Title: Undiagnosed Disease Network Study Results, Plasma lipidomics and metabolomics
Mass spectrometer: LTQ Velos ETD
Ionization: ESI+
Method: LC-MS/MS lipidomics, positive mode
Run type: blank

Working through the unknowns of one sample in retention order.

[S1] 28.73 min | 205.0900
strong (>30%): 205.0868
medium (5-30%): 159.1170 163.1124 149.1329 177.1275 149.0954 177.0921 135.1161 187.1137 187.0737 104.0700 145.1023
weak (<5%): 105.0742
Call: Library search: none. Formula: undetermined.

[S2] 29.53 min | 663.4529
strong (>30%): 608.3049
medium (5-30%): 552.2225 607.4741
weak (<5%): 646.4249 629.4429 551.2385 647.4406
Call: Composition C42H64O4P+; not identified further. This scan alone may not settle the call. Some main peaks are unassigned, so the spectrum may be mixed.

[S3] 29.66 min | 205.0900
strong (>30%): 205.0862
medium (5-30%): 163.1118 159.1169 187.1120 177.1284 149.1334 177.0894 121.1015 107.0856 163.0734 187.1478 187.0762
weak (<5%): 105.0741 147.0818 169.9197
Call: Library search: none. Formula: undetermined.

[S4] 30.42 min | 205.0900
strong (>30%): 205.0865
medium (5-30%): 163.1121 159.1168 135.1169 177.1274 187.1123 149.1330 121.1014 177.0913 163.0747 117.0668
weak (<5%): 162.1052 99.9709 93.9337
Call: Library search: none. Formula: undetermined. By mass alone: 159.1168 C12H15+.

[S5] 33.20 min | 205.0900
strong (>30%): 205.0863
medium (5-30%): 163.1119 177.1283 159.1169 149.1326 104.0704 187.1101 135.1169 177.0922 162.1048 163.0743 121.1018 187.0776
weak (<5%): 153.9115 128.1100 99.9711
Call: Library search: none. Formula: undetermined.
